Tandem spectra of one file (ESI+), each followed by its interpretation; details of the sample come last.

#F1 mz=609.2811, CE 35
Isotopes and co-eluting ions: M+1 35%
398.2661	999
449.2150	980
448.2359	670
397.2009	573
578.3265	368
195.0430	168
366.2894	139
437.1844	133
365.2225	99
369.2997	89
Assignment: Best ion formula, uncertain: C33H41N2O9+. A better scan would help confirm this. RT = 3065 s.
Fragment ions: 195.0430 C13H7O2+ | 365.2225 C23H29N2O2+

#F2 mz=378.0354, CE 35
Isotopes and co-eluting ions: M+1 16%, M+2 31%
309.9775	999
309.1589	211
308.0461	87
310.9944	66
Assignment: Likely inorganic or metal-containing ion. RT = 3056 s

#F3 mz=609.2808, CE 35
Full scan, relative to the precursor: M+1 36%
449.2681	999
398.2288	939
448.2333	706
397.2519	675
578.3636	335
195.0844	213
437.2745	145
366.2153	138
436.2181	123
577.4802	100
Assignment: [M+H]+ of C33H40N2O9; best candidate, uncertain: Reserpine, COC(=O)C1C2CC3c4[nH]c5cc(OC)ccc5c4CCN3CC2CC(OC(=O)c2cc(OC)c(OC)c(OC)c2)C1OC. A better scan would help confirm this. RT = 3067 s.
Fragment ions: 448.2333 C24H34NO7+
Possible structures for C33H40N2O9 [M+H]+ (probability): Reserpine, COC(=O)C1C2CC3c4[nH]c5cc(OC)ccc5c4CCN3CC2CC(OC(=O)c2cc(OC)c(OC)c(OC)c2)C1OC: 57% | Methoserpidine, COC(=O)C1C2CC3c4[nH]c5ccc(OC)cc5c4CCN3CC2CC(OC(=O)c2cc(OC)c(OC)c(OC)c2)C1OC: 13% | not listed: 30%

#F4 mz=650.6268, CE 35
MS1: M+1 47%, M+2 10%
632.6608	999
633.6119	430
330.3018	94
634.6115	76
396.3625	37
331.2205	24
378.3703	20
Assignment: Likely inorganic or metal-containing ion. RT = 3063 s

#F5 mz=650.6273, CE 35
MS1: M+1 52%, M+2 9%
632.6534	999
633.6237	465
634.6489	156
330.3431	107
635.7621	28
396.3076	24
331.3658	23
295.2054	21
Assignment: Likely inorganic or metal-containing ion. A better scan would help confirm this. RT = 3053 s

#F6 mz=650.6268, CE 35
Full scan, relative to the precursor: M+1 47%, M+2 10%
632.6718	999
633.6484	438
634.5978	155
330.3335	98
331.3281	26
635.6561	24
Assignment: Likely inorganic or metal-containing ion. A better scan would help confirm this. RT = 3063 s

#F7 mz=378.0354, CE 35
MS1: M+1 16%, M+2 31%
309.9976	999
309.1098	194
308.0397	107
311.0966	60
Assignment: Likely inorganic or metal-containing ion. A better scan would help confirm this. RT = 3060 s

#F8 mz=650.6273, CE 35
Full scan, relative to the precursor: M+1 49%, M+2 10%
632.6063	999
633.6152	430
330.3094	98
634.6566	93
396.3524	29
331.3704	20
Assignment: Likely inorganic or metal-containing ion. A better scan would help confirm this. RT = 3065 s

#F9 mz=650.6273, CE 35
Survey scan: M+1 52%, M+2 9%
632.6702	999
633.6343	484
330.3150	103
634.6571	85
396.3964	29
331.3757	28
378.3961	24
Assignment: Likely inorganic or metal-containing ion. A better scan would help confirm this. RT = 3053 s

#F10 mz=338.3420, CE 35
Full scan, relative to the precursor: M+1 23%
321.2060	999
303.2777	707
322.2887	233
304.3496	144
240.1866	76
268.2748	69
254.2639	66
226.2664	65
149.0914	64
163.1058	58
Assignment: Best ion formula, uncertain: C22H44NO+. A better scan would help confirm this. Much of the strong signal is not assigned to this ion. RT = 3068 s

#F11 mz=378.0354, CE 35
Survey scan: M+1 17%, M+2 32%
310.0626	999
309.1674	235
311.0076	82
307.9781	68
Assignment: Likely inorganic or metal-containing ion. A better scan would help confirm this. RT = 3058 s

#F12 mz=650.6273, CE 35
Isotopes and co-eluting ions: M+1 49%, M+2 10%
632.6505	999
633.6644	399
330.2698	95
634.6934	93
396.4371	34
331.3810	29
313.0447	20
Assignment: Likely inorganic or metal-containing ion. A better scan would help confirm this. RT = 3055 s

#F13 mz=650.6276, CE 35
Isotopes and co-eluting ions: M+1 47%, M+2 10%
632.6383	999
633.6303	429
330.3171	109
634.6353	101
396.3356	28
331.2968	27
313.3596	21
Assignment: Likely inorganic or metal-containing ion. A better scan would help confirm this. RT = 3061 s

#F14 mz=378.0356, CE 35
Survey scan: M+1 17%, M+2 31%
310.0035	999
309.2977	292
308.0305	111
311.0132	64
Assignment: Likely inorganic or metal-containing ion. A better scan would help confirm this. RT = 3061 s

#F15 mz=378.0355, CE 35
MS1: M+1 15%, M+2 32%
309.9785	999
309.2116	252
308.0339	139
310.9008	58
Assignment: Likely inorganic or metal-containing ion. RT = 3065 s

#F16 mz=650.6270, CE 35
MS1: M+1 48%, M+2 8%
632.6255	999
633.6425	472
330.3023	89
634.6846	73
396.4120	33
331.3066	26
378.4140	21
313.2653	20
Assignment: Likely inorganic or metal-containing ion. RT = 3066 s

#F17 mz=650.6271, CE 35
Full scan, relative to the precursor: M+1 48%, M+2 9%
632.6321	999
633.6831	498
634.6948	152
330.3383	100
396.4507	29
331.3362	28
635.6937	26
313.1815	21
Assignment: Likely inorganic or metal-containing ion. RT = 3057 s

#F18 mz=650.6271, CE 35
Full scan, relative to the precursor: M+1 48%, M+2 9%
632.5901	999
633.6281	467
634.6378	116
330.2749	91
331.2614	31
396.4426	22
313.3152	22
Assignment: Likely inorganic or metal-containing ion. RT = 3056 s

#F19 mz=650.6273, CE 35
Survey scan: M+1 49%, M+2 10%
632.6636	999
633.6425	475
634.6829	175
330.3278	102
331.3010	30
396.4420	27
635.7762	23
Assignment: Likely inorganic or metal-containing ion. A better scan would help confirm this. RT = 3055 s

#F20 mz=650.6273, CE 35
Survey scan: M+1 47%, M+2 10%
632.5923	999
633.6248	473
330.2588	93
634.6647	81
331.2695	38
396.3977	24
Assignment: Likely inorganic or metal-containing ion. RT = 3058 s

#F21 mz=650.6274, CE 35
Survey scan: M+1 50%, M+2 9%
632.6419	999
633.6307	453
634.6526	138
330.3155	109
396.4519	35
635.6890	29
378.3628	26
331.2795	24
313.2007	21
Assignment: Likely inorganic or metal-containing ion. A better scan would help confirm this. RT = 3052 s

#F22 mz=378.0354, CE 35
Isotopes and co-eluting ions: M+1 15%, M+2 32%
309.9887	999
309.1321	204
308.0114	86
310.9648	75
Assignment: Likely inorganic or metal-containing ion. A better scan would help confirm this. RT = 3053 s

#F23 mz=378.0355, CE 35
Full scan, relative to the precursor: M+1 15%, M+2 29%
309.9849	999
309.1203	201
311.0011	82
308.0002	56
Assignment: Likely inorganic or metal-containing ion. A better scan would help confirm this. RT = 3055 s

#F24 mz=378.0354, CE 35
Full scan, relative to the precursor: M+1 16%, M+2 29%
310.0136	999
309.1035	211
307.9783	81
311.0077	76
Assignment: Likely inorganic or metal-containing ion. A better scan would help confirm this. RT = 3068 s

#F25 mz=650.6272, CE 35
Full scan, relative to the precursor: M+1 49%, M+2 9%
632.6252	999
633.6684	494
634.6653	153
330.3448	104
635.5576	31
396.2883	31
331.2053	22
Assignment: Likely inorganic or metal-containing ion. RT = 3060 s

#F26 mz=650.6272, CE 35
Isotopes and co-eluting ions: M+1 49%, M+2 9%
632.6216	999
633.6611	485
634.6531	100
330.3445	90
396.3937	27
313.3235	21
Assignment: Likely inorganic or metal-containing ion. RT = 3060 s

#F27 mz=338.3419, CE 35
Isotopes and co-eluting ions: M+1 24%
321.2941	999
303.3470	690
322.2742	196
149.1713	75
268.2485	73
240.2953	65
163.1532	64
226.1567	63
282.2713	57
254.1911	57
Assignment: Best ion formula, uncertain: C22H44NO+. A better scan would help confirm this. Much of the strong signal is not assigned to this ion. RT = 3066 s

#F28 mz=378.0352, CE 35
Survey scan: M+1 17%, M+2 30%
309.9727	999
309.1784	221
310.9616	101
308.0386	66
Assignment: Likely inorganic or metal-containing ion. RT = 3063 s

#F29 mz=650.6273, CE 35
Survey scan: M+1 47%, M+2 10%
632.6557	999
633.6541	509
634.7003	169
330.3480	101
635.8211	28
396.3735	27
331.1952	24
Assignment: Likely inorganic or metal-containing ion. A better scan would help confirm this. RT = 3058 s

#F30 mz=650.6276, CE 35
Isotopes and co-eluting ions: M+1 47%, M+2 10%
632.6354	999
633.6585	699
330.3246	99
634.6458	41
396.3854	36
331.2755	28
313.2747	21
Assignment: Likely inorganic or metal-containing ion. RT = 3062 s

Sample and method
Listed for the study as a whole: Jatropha curcas, blank sample
Acquired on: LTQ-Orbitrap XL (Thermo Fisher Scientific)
Run details: tissue: fruit; dev stage: stage 1 (female flower-buds); isolate: KDRI2022_SE15_JC0001; organism: Jatropha curcas
Title: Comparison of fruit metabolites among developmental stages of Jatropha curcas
